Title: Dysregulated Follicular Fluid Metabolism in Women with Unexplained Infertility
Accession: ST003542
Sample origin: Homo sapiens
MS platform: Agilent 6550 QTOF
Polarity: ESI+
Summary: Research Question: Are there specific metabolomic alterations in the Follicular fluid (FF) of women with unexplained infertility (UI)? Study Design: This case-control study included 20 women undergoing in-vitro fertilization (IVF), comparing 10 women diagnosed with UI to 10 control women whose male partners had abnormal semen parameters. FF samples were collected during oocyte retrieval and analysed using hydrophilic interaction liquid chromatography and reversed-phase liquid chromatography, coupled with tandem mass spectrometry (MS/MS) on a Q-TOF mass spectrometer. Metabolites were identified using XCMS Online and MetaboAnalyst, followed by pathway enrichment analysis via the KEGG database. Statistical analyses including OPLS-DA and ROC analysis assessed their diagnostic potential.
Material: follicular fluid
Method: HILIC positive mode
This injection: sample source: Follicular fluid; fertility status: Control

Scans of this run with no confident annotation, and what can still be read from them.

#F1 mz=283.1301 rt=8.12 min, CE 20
100.0749 (52%) "C5H10NO+ (loss of C5H13NO4S)", 101.0694 (31%) "C4H9N2O+ (loss of C6H14O4S)", 121.0288 (26%), 127.0856 (28%) "C6H11N2O+ (loss of C4H12O4S)", 128.0693 (26%) "C6H10NO2+ (loss of C4H13NO3S)", 135.0086 (56%), 145.0954 (35%) "C6H13N2O2+ (loss of C4H10O3S)", 176.0714 (69%) "C7H14NO2S+ (loss of C3H9NO3)", 202.0863 (26%), 219.1113 (23%), 247.1087 (100%) "C10H19N2O3S+ (loss of 2 H2O)", 255.1323 (21%), 266.1044 (40%), 283.1294 (22%) "C10H23N2O5S+ precursor"
Annotation: C10H23N2O5S+; most likely C10H22N2O5S as [M+H]+. No structure assigned. Estimated probability 0.75.

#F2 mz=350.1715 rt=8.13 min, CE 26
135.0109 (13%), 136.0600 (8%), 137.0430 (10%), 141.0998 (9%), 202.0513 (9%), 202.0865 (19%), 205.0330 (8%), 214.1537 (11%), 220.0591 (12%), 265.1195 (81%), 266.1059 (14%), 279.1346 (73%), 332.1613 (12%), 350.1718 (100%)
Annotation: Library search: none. Ranked ion formulas (unconfirmed): C22H24NO3+ (42% of fragment height); C14H28N3O5S+ (51% of fragment height). Top candidate: [M+H]+ of C22H23NO3. Under C22H24NO3+: peaks explained: 332.1613 C22H22NO2+, 279.1346 C19H19O2+, 265.1195 C18H17O2+. Precursor loses H2O to 332.1613.

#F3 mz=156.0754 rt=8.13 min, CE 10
110.0696 (100%) "C5H8N3+ (loss of CH2O2)", 111.0257 (2%), 111.0640 (4%), 112.0977 (2%), 113.0034 (5%), 116.9986 (1%), 130.0066 (2%), 138.0154 (2%), 139.0319 (1%), 141.0360 (1%), 142.0513 (1%), 142.0738 (2%), 156.0739 (28%) "C6H10N3O2+ precursor"
Annotation: Best ion formula, uncertain: C6H10N3O2+. Estimated probability 0.89.
Chance of each structure for C6H9N3O2 [M+H]+: 0.07 histidine, NC(Cc1c[nH]cn1)C(=O)O; 0.05 3-(1-Pyrazolyl)-alanine, NC(Cn1cccn1)C(=O)O; 0.88 none of these

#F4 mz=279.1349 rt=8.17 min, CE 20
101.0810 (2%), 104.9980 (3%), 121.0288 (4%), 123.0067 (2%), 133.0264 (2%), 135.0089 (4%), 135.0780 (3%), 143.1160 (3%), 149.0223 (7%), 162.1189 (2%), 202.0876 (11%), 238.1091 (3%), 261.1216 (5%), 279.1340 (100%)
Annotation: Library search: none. Formula: undetermined. Low-mass fragments fit 143.1160 C7H15N2O+, 101.0810 C3H9N4+.

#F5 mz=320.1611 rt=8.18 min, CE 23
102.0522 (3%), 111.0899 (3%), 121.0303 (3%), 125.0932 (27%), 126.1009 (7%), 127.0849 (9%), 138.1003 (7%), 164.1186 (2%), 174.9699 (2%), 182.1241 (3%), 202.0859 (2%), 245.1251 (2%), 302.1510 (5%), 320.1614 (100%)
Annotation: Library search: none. Ranked ion formulas (unconfirmed): C13H26N3O4S+ (46% of fragment height). Top candidate: [M+H]+ of C13H25N3O4S. Under C13H26N3O4S+: fragments: 302.1510 C13H24N3O3S+, 138.1003 C7H12N3+, 127.0849 C6H11N2O+, 126.1009 C6H12N3+, 121.0303 C4H9O2S+, 111.0899 C6H11N2+. Precursor loses H2O to 302.1510.

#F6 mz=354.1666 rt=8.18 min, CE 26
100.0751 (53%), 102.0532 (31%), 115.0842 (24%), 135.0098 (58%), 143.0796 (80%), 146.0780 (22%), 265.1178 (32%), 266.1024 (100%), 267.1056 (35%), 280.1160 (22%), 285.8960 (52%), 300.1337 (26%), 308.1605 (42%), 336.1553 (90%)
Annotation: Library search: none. Formula: undetermined. Precursor loses H2O to 336.1553, CH2O2 to 308.1605, 3 H2O to 300.1337. Low-mass fragments fit 143.0796 C6H11N2O2+.

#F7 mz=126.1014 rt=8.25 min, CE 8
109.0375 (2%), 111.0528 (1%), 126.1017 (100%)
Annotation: The ion is C6H12N3+. This scan alone may not settle the call.

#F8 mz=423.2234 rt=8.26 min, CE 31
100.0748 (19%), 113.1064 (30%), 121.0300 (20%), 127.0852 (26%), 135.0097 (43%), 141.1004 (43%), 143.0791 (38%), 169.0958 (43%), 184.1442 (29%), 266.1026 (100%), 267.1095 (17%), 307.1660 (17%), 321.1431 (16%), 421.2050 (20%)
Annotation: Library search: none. Formula: undetermined. Low-mass fragments fit 169.0958 C8H13N2O2+, 141.1004 C7H13N2O+, 127.0852 C6H11N2O+, 113.1064 C6H13N2+, 100.0748 C5H10NO+.

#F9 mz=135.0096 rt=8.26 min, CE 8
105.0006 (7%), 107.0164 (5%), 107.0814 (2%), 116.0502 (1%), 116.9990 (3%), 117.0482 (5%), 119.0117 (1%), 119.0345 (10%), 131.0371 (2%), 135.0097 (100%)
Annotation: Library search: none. Formula: undetermined. Precursor loses H2O to 116.9990.

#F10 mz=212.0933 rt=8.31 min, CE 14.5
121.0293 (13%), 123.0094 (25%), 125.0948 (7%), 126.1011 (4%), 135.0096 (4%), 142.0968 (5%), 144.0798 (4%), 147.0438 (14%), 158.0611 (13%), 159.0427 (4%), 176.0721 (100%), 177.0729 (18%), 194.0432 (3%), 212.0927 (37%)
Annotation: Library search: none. Ranked ion formulas (unconfirmed): C7H18NO4S+ (30% of fragment height). Precursor loses 2 H2O to 176.0721, 3 H2O to 158.0611, C3H9NO2 to 121.0293.

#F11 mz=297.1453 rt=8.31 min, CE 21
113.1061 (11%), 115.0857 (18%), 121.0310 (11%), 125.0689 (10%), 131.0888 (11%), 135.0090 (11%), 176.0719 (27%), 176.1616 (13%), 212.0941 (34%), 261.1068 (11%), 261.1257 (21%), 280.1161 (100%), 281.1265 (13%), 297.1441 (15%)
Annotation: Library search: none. Formula: undetermined. Low-mass fragments fit 115.0857 C5H11N2O+, 113.1061 C6H13N2+.

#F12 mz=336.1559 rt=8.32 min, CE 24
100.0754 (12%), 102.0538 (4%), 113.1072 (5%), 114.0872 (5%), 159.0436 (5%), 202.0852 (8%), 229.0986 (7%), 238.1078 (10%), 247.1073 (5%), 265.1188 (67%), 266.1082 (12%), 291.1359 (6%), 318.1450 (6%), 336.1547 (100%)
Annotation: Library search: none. Ranked ion formulas (unconfirmed): C13H26N3O5S+ (46% of fragment height). Low-mass fragments fit 102.0538 C4H8NO2+.

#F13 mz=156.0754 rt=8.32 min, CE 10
103.0195 (3%), 110.0701 (100%) "C5H8N3+ histidine immonium", 111.0568 (7%), 111.0714 (3%), 111.0898 (3%), 112.0574 (3%), 116.9952 (2%), 125.9995 (2%), 137.0699 (2%), 139.0496 (2%), 156.0753 (31%) "C6H10N3O2+ precursor"
Annotation: Likely histidine, NC(Cc1c[nH]cn1)C(=O)O (C6H9N3O2, [M+H]+). Likely class: Carboxylic acids and derivatives. This scan alone may not settle the call. Estimated probability 0.86.
Chance of each structure for C6H9N3O2 [M+H]+: 0.86 histidine, NC(Cc1c[nH]cn1)C(=O)O; 0.14 none of these

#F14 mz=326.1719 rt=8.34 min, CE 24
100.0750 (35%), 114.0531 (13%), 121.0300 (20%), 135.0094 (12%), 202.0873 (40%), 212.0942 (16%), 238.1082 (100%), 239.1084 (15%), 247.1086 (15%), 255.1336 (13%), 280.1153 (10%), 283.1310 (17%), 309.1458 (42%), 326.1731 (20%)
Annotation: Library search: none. Formula: undetermined. Precursor loses NH3 to 309.1458. Low-mass fragments fit 100.0750 C5H10NO+.

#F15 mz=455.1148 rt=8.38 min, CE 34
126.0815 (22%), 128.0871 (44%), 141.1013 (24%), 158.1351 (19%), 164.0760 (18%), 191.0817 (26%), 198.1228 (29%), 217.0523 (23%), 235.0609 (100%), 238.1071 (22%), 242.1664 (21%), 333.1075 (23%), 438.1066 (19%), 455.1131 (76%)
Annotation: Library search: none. Formula: undetermined.

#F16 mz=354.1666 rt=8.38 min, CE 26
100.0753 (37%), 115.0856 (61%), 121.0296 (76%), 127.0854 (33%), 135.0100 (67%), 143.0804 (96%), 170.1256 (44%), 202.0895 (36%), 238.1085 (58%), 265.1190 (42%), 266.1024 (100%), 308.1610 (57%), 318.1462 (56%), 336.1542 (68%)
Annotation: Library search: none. Formula: undetermined. Precursor loses 2 H2O to 318.1462, CH2O2 to 308.1610. Low-mass fragments fit 143.0804 C6H11N2O2+, 127.0854 C6H11N2O+, 115.0856 C5H11N2O+.

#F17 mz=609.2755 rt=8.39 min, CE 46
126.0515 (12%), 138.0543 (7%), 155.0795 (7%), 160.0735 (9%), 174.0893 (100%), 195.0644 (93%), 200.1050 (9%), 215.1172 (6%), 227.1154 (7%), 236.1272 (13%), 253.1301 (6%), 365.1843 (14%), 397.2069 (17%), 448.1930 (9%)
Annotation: Reserpine, COC(=O)C1C2CC3c4[nH]c5cc(OC)ccc5c4CCN3CC2CC(OC(=O)c2cc(OC)c(OC)c(OC)c2)C1OC or a close isomer (C33H40N2O9, [M+H]+).

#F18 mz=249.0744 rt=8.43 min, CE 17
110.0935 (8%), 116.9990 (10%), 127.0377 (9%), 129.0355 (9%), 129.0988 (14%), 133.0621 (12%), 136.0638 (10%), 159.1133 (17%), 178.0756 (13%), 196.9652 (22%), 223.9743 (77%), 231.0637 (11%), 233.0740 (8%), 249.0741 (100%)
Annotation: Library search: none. Formula: undetermined. Precursor loses H2O to 231.0637. Low-mass fragments fit 127.0377 C6H7O3+.

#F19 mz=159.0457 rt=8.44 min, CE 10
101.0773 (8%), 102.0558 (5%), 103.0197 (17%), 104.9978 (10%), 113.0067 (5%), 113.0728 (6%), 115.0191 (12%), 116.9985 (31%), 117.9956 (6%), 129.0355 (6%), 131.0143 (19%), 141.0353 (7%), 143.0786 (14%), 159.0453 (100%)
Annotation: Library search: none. Formula: undetermined. Precursor loses H2O to 141.0353, C2H4 to 131.0143, CH2O to 129.0355, C3H6 to 116.9985.

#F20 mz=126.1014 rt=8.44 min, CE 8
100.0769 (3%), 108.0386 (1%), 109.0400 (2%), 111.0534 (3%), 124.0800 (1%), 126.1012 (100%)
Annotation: The ion is C6H12N3+. This scan alone may not settle the call.

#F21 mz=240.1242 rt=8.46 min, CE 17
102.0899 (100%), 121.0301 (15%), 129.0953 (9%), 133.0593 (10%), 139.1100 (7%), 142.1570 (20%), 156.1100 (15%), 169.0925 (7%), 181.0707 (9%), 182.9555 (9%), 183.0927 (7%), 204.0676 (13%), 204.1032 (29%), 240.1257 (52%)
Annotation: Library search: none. Formula: undetermined. Precursor loses 2 H2O to 204.1032. Low-mass fragments fit 102.0899 C5H12NO+.

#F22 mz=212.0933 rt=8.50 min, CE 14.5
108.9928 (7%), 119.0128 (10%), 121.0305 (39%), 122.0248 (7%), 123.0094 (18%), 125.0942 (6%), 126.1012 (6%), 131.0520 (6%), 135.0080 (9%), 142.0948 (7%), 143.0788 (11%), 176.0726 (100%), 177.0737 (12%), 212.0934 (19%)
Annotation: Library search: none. Ranked ion formulas (unconfirmed): C7H18NO4S+ (36% of fragment height). Top candidate: [M+H]+ of C7H17NO4S. Under C7H18NO4S+: peaks explained: 176.0726 C7H14NO2S+, 131.0520 C6H11OS+, 123.0094 C3H7O3S+, 121.0305 C4H9O2S+. Precursor loses 2 H2O to 176.0726, C3H9NO2 to 121.0305.

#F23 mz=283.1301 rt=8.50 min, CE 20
101.0704 (38%) "C4H9N2O+ (loss of C6H14O4S)", 117.1007 (23%) "C5H13N2O+ (loss of C5H10O4S)", 121.0386 (22%) "C6H5N2O+ (loss of C4H18O4S)", 135.0098 (77%) "C4H7O3S+ (loss of C6H16N2O2)", 145.0935 (34%), 146.0778 (35%), 176.0706 (50%), 202.0875 (44%) "C9H16NO2S+ (loss of CH7NO3)", 212.0928 (24%) "C7H18NO4S+ (loss of C3H5NO)", 229.0966 (29%), 247.1083 (100%) "C10H19N2O3S+ (loss of 2 H2O)", 265.1185 (29%) "C10H21N2O4S+ (loss of H2O)", 266.1023 (69%) "C10H20NO5S+ (loss of NH3)", 283.1298 (32%) "C10H23N2O5S+ precursor"
Annotation: C10H23N2O5S+; most likely C10H22N2O5S as [M+H]+. No structure assigned. Estimated probability 0.75.

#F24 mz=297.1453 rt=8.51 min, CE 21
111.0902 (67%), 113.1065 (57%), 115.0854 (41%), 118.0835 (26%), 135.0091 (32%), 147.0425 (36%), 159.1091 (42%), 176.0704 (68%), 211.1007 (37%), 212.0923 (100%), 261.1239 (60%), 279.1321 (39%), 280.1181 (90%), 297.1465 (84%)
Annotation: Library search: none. Formula: undetermined. Precursor loses NH3 to 280.1181, 2 H2O to 261.1239. Low-mass fragments fit 115.0854 C5H11N2O+, 113.1065 C6H13N2+, 111.0902 C6H11N2+.

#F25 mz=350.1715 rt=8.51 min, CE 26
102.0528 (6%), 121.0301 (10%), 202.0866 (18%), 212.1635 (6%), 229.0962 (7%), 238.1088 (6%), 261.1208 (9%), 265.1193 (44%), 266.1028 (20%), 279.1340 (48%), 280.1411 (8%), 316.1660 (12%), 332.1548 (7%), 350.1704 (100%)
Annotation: Reads as iron adduct ion (FeC15H34O5+). Estimated probability 0.57.

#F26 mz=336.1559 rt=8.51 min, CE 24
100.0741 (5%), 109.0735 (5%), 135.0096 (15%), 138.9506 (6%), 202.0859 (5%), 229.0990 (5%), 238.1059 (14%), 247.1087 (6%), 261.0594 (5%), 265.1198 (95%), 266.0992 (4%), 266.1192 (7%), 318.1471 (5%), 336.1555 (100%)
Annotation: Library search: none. Ranked ion formulas (unconfirmed): C21H22NO3+ (27% of fragment height). Top candidate: [M+H]+ of C21H21NO3. Under C21H22NO3+: main product ions: 265.1198 C18H17O2+, 247.1087 C18H15O+, 229.0990 C18H13+, 100.0741 C5H10NO+.

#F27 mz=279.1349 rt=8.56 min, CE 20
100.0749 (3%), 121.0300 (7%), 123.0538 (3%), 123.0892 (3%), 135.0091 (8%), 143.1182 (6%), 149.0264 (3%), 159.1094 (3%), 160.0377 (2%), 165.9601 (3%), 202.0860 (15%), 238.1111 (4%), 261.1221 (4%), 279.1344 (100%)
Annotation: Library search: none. Formula: undetermined. Low-mass fragments fit 100.0749 C5H10NO+.

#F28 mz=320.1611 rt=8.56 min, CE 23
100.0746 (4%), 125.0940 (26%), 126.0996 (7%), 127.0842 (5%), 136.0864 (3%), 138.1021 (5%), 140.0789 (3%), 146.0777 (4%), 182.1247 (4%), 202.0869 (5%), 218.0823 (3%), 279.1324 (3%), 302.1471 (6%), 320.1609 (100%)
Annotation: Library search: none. Formula: undetermined. Low-mass fragments fit 100.0746 C5H10NO+.

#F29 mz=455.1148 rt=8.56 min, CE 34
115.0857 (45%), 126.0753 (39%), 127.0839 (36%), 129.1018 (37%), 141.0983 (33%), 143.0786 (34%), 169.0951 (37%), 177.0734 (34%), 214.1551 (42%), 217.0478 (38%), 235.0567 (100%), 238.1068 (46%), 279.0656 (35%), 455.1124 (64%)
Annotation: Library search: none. Formula: undetermined. Low-mass fragments fit 169.0951 C8H13N2O2+, 115.0857 C5H11N2O+.
